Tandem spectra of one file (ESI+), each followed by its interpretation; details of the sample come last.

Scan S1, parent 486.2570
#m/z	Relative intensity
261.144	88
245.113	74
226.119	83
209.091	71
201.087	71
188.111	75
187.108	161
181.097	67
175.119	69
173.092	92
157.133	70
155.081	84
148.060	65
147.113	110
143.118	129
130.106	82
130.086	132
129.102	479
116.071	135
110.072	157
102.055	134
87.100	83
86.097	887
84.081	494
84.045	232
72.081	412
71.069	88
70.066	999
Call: Tentative composition C21H36N5O8+. This spectrum alone may not be enough to confirm it. (p = 0.53). Observed at 7.5 min.
Assigned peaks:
  70.066 = C4H8N+
  72.081 = C4H10N+
  84.045 = C4H6NO+
  84.081 = C5H10N+
  86.097 = C5H12N+
  102.055 = C4H8NO2+
  110.072 = C5H8N3+
  116.071 = C5H10NO2+
  129.102 = C6H13N2O+
  130.086 = C6H12NO2+
  143.118 = C7H15N2O+
  147.113 = C6H15N2O2+
  148.060 = C5H10NO4+
  155.081 = C7H11N2O2+
  157.133 = C8H17N2O+
  173.092 = C7H13N2O3+
  175.119 = C6H15N4O2+
  181.097 = C9H13N2O2+
  187.108 = C8H15N2O3+
  201.087 = C8H13N2O4+
  226.119 = C10H16N3O3+
  245.113 = C10H17N2O5+
  261.144 = C11H21N2O5+

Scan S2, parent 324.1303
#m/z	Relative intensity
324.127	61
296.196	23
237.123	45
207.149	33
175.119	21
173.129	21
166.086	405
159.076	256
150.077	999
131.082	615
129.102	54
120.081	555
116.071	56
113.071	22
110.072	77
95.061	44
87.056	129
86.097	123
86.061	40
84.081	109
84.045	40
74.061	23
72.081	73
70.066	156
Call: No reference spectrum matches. Tentative formulas, best first: C13H18N5O5+, score 0.89. The first would be C13H17N5O5 as [M+H]+. Under C13H18N5O5+: main product ions: 237.123 C12H17N2O3+, 166.086 C9H12NO2+, 159.076 C6H11N2O3+, 150.077 C6H8N5+, 131.082 C5H11N2O2+, 129.102 C6H13N2O+, 120.081 C8H10N+, 116.071 C5H10NO2+, 110.072 C5H8N3+, 95.061 C5H7N2+, 87.056 C3H7N2O+, 86.097 C5H12N+, 84.081 C5H10N+, 84.045 C4H6NO+, 72.081 C4H10N+, 70.066 C4H8N+. Observed at 7.5 min.

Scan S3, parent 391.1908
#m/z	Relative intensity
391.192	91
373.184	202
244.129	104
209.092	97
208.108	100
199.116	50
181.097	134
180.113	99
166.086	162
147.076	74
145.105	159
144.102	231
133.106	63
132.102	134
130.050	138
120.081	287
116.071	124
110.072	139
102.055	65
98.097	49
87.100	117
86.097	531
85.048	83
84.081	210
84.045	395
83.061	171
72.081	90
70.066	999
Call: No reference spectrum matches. No formula scored well. By mass alone: 147.076 C5H11N2O3+, 144.102 C7H14NO2+, 132.102 C6H14NO2+, 130.050 C5H8NO3+, 120.081 C8H10N+, 116.071 C5H10NO2+, 110.072 C5H8N3+, 102.055 C4H8NO2+, 86.097 C5H12N+, 84.081 C5H10N+, 84.045 C4H6NO+, 83.061 C4H7N2+. Commonly read as 120.081 (phenylalanine immonium), 86.097 (leucine or isoleucine immonium), 84.081 (lysine or pipecolate immonium), though other structures fit. Observed at 7.7 min.

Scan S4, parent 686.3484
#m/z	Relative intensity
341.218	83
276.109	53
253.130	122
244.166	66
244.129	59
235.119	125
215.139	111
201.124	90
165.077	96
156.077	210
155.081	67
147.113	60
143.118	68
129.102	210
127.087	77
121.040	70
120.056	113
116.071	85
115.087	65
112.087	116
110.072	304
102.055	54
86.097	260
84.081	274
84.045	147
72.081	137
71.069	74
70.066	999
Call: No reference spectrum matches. No formula scored well. By mass alone: 165.077 C7H9N4O+, 156.077 C6H10N3O2+, 147.113 C6H15N2O2+, 143.118 C7H15N2O+, 129.102 C6H13N2O+, 127.087 C6H11N2O+, 120.056 C6H6N3+, 116.071 C5H10NO2+, 115.087 C5H11N2O+, 112.087 C5H10N3+, 110.072 C5H8N3+, 102.055 C4H8NO2+, 86.097 C5H12N+, 84.081 C5H10N+, 84.045 C4H6NO+. Commonly read as 110.072 (histidine immonium), 86.097 (leucine or isoleucine immonium), 84.081 (lysine or pipecolate immonium), though other structures fit. Observed at 7.4 min.

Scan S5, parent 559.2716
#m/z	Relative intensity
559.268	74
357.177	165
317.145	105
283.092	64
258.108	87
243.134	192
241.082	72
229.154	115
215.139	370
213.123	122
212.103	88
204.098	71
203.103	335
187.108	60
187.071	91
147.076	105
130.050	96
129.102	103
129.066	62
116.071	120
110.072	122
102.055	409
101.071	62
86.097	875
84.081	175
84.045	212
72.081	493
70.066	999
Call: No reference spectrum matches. No formula scored well. By mass alone: 147.076 C5H11N2O3+, 130.050 C5H8NO3+, 129.102 C6H13N2O+, 129.066 C5H9N2O2+, 116.071 C5H10NO2+, 110.072 C5H8N3+, 102.055 C4H8NO2+, 101.071 C4H9N2O+, 86.097 C5H12N+, 84.081 C5H10N+, 84.045 C4H6NO+. Commonly read as 86.097 (leucine or isoleucine immonium), 84.081 (lysine or pipecolate immonium), 84.045 (glutamate or glutamine fragment), though other structures fit. Observed at 7.7 min.

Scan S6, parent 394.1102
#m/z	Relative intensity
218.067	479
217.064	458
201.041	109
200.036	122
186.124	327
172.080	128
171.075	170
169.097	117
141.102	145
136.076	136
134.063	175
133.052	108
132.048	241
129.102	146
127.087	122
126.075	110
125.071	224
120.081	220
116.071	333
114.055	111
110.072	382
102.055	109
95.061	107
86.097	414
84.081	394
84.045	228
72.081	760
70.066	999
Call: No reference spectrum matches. No formula scored well. By mass alone: 169.097 C8H13N2O2+, 141.102 C7H13N2O+, 136.076 C8H10NO+, 129.102 C6H13N2O+, 127.087 C6H11N2O+, 125.071 C6H9N2O+, 120.081 C8H10N+, 116.071 C5H10NO2+, 114.055 C5H8NO2+, 110.072 C5H8N3+, 102.055 C4H8NO2+, 95.061 C5H7N2+, 86.097 C5H12N+, 84.081 C5H10N+, 84.045 C4H6NO+. Commonly read as 120.081 (phenylalanine immonium), 110.072 (histidine immonium), 86.097 (leucine or isoleucine immonium), though other structures fit. Observed at 7.4 min.

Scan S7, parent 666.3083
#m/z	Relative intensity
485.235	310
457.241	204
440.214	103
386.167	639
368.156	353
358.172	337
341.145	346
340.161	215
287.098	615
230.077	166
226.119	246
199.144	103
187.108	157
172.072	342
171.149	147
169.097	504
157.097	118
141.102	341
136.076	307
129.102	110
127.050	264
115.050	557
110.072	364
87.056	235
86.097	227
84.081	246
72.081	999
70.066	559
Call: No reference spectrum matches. No formula scored well. By mass alone: 172.072 C6H10N3O3+, 171.149 C9H19N2O+, 169.097 C8H13N2O2+, 157.097 C7H13N2O2+, 141.102 C7H13N2O+, 136.076 C8H10NO+, 129.102 C6H13N2O+, 127.050 C5H7N2O2+, 115.050 C4H7N2O2+, 110.072 C5H8N3+, 87.056 C3H7N2O+, 86.097 C5H12N+, 84.081 C5H10N+. Commonly read as 136.076 (tyrosine immonium), 110.072 (histidine immonium), 86.097 (leucine or isoleucine immonium), though other structures fit. Observed at 7.8 min.

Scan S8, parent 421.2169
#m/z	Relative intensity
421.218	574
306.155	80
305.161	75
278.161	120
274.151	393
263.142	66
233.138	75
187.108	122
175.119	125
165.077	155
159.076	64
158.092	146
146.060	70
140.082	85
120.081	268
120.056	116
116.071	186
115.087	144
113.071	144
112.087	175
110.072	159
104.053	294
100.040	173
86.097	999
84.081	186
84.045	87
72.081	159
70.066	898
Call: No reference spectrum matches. No formula scored well. By mass alone: 165.077 C7H9N4O+, 159.076 C6H11N2O3+, 158.092 C6H12N3O2+, 146.060 C9H8NO+, 140.082 C6H10N3O+, 120.081 C8H10N+, 120.056 C6H6N3+, 116.071 C5H10NO2+, 115.087 C5H11N2O+, 113.071 C5H9N2O+, 112.087 C5H10N3+, 110.072 C5H8N3+, 100.040 C4H6NO2+, 86.097 C5H12N+, 84.081 C5H10N+, 84.045 C4H6NO+. Commonly read as 120.081 (phenylalanine immonium), 110.072 (histidine immonium), 86.097 (leucine or isoleucine immonium), though other structures fit. Observed at 7.7 min.

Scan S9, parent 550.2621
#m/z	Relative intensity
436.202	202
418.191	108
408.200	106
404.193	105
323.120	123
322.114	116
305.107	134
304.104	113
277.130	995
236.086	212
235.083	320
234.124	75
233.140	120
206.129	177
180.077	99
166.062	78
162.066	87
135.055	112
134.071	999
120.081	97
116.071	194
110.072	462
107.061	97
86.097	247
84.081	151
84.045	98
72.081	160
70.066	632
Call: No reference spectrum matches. No formula scored well. By mass alone: 162.066 C8H8N3O+, 134.071 C7H8N3+, 120.081 C8H10N+, 116.071 C5H10NO2+, 110.072 C5H8N3+, 107.061 C6H7N2+, 86.097 C5H12N+, 84.081 C5H10N+, 84.045 C4H6NO+. Commonly read as 110.072 (histidine immonium), 86.097 (leucine or isoleucine immonium), 84.081 (lysine or pipecolate immonium), though other structures fit. Observed at 7.8 min.

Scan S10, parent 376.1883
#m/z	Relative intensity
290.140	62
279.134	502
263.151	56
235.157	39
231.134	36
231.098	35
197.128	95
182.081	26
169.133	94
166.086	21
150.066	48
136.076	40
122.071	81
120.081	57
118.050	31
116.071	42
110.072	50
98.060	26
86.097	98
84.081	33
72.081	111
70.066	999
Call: [M+H]+ of C19H25N3O5; probably Pro-Pro-Tyr, O=C(O)C(Cc1ccc(O)cc1)NC(=O)C1CCCN1C(=O)C1CCCN1 or a near isomer. (p = 0.73). Observed at 7.6 min.
Possible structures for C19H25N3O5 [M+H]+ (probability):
  0.73 Pro-Pro-Tyr, O=C(O)C(Cc1ccc(O)cc1)NC(=O)C1CCCN1C(=O)C1CCCN1
  0.27 other
Assigned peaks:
  70.066 = C4H8N+
  72.081 = C4H10N+
  86.097 = C5H12N+
  110.072 = C5H8N3+
  116.071 = C5H10NO2+
  120.081 = C8H10N+
  122.071 = C6H8N3+
  150.066 = C7H8N3O+
  169.133 = C9H17N2O+
  197.128 = C10H17N2O2+
  279.134 = C14H19N2O4+ loss of C5H7NO
  290.140 = C16H20NO4+ loss of C3H6N2O

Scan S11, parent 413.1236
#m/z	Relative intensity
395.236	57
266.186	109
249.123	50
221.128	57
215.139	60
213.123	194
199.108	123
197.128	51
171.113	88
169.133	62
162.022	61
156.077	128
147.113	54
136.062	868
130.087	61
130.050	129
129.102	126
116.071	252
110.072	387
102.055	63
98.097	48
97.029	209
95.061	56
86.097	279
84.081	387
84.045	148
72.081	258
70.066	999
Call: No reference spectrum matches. No formula scored well. By mass alone: 171.113 C8H15N2O2+, 169.133 C9H17N2O+, 156.077 C6H10N3O2+, 147.113 C6H15N2O2+, 136.062 C5H6N5+, 130.087 C6H12NO2+, 130.050 C5H8NO3+, 129.102 C6H13N2O+, 116.071 C5H10NO2+, 110.072 C5H8N3+, 102.055 C4H8NO2+, 97.029 C5H5O2+, 95.061 C5H7N2+, 86.097 C5H12N+, 84.081 C5H10N+, 84.045 C4H6NO+. Commonly read as 136.062 (protonated adenine), 110.072 (histidine immonium), 86.097 (leucine or isoleucine immonium), though other structures fit. Observed at 7.5 min.

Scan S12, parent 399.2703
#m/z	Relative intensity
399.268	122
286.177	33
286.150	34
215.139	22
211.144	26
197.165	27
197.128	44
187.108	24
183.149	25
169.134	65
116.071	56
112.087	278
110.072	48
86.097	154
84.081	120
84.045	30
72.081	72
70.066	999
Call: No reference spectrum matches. No formula scored well. By mass alone: 169.134 C9H17N2O+, 116.071 C5H10NO2+, 112.087 C5H10N3+, 86.097 C5H12N+, 84.081 C5H10N+. Commonly read as 86.097 (leucine or isoleucine immonium), though other structures fit. Observed at 7.7 min.

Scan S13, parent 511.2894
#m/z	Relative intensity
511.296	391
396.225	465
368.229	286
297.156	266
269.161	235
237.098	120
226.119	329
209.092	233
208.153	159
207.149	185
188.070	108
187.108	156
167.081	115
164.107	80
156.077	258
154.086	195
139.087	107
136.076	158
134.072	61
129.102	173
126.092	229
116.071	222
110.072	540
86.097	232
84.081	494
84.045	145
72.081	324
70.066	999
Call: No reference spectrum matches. No formula scored well. By mass alone: 167.081 C8H11N2O2+, 164.107 C10H14NO+, 156.077 C6H10N3O2+, 154.086 C8H12NO2+, 139.087 C7H11N2O+, 136.076 C8H10NO+, 134.072 C7H8N3+, 129.102 C6H13N2O+, 126.092 C7H12NO+, 116.071 C5H10NO2+, 110.072 C5H8N3+, 86.097 C5H12N+, 84.081 C5H10N+, 84.045 C4H6NO+. Commonly read as 136.076 (tyrosine immonium), 110.072 (histidine immonium), 86.097 (leucine or isoleucine immonium), though other structures fit. Observed at 7.5 min.

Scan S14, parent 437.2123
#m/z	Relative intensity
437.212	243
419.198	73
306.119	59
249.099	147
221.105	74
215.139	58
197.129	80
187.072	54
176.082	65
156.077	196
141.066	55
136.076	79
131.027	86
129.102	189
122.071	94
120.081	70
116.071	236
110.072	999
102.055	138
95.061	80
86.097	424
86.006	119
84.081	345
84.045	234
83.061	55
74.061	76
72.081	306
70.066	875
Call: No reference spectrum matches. No formula scored well. By mass alone: 156.077 C6H10N3O2+, 141.066 C6H9N2O2+, 136.076 C8H10NO+, 129.102 C6H13N2O+, 122.071 C6H8N3+, 120.081 C8H10N+, 116.071 C5H10NO2+, 110.072 C5H8N3+, 102.055 C4H8NO2+, 95.061 C5H7N2+, 86.097 C5H12N+, 84.081 C5H10N+, 84.045 C4H6NO+, 83.061 C4H7N2+. Commonly read as 110.072 (histidine immonium), 86.097 (leucine or isoleucine immonium), 84.081 (lysine or pipecolate immonium), though other structures fit. Observed at 7.5 min.

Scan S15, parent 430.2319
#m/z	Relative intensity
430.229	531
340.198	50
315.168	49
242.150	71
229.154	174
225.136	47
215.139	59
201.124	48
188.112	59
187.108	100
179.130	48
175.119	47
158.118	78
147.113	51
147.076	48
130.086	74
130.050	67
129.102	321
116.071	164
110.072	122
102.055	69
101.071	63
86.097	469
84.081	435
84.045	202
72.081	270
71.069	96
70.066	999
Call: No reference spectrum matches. No formula scored well. By mass alone: 158.118 C8H16NO2+, 147.113 C6H15N2O2+, 130.086 C6H12NO2+, 130.050 C5H8NO3+, 129.102 C6H13N2O+, 116.071 C5H10NO2+, 110.072 C5H8N3+, 102.055 C4H8NO2+, 101.071 C4H9N2O+, 86.097 C5H12N+, 84.081 C5H10N+, 84.045 C4H6NO+. Commonly read as 86.097 (leucine or isoleucine immonium), 84.081 (lysine or pipecolate immonium), 84.045 (glutamate or glutamine fragment), though other structures fit. Observed at 7.5 min.

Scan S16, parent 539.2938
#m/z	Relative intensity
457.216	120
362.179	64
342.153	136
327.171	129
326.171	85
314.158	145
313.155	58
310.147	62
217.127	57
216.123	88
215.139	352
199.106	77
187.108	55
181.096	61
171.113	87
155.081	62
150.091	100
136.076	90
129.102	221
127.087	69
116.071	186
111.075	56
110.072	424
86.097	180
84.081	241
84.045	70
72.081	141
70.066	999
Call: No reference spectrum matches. No formula scored well. By mass alone: 171.113 C8H15N2O2+, 150.091 C9H12NO+, 136.076 C8H10NO+, 129.102 C6H13N2O+, 127.087 C6H11N2O+, 116.071 C5H10NO2+, 110.072 C5H8N3+, 86.097 C5H12N+, 84.081 C5H10N+, 84.045 C4H6NO+. Commonly read as 110.072 (histidine immonium), 86.097 (leucine or isoleucine immonium), 84.081 (lysine or pipecolate immonium), though other structures fit. Observed at 7.6 min.

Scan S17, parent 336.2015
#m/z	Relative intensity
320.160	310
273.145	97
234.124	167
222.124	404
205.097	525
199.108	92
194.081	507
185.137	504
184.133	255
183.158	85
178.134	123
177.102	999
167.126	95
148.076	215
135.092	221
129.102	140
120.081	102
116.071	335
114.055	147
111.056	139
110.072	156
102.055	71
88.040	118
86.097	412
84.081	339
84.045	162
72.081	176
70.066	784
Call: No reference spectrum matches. No formula scored well. By mass alone: 135.092 C8H11N2+, 129.102 C6H13N2O+, 120.081 C8H10N+, 116.071 C5H10NO2+, 114.055 C5H8NO2+, 111.056 C5H7N2O+, 110.072 C5H8N3+, 102.055 C4H8NO2+, 88.040 C3H6NO2+, 86.097 C5H12N+, 84.081 C5H10N+, 84.045 C4H6NO+. Commonly read as 110.072 (histidine immonium), 86.097 (leucine or isoleucine immonium), 84.081 (lysine or pipecolate immonium), though other structures fit. Observed at 7.7 min.

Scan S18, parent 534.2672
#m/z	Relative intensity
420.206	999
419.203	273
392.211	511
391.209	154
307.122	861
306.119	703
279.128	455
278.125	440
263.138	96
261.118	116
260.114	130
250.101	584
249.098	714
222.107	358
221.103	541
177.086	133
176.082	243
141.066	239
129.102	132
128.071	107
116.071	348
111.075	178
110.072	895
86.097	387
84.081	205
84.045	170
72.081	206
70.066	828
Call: Ion C24H36N7O7+, likely [M+H]+ of C24H35N7O7; structure open. Likely class: Polypeptides. (p = 0.97). Observed at 7.8 min.
Assigned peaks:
  70.066 = C4H8N+
  72.081 = C4H10N+
  84.045 = C4H6NO+
  84.081 = C5H10N+
  86.097 = C5H12N+
  110.072 = C5H8N3+
  116.071 = C5H10NO2+
  128.071 = C6H10NO2+
  129.102 = C6H13N2O+
  141.066 = C6H9N2O2+
  176.082 = C9H10N3O+
  260.114 = C12H14N5O2+
  261.118 = C7H15N7O4+•
  306.119 = C13H16N5O4+
  391.209 = C18H27N6O4+
  419.203 = C19H27N6O5+

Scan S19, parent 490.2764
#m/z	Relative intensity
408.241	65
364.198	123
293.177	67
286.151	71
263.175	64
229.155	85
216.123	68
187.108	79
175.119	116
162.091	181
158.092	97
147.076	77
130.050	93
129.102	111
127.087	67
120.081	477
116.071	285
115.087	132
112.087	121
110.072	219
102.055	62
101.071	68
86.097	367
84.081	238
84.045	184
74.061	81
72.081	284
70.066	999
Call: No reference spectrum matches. No formula scored well. By mass alone: 162.091 C10H12NO+, 158.092 C6H12N3O2+, 147.076 C5H11N2O3+, 130.050 C5H8NO3+, 129.102 C6H13N2O+, 127.087 C6H11N2O+, 120.081 C8H10N+, 116.071 C5H10NO2+, 115.087 C5H11N2O+, 112.087 C5H10N3+, 110.072 C5H8N3+, 102.055 C4H8NO2+, 101.071 C4H9N2O+, 86.097 C5H12N+, 84.081 C5H10N+, 84.045 C4H6NO+. Commonly read as 120.081 (phenylalanine immonium), 110.072 (histidine immonium), 86.097 (leucine or isoleucine immonium), though other structures fit. Observed at 7.7 min.

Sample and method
Study organism: Streptomyces
MS platform: Q Exactive
Study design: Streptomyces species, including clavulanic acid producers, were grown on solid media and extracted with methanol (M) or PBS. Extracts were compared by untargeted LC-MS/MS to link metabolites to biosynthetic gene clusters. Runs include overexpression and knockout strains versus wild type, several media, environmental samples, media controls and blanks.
Sample metadata: genotype: wild type; extract: methanol; medium: SY
Title: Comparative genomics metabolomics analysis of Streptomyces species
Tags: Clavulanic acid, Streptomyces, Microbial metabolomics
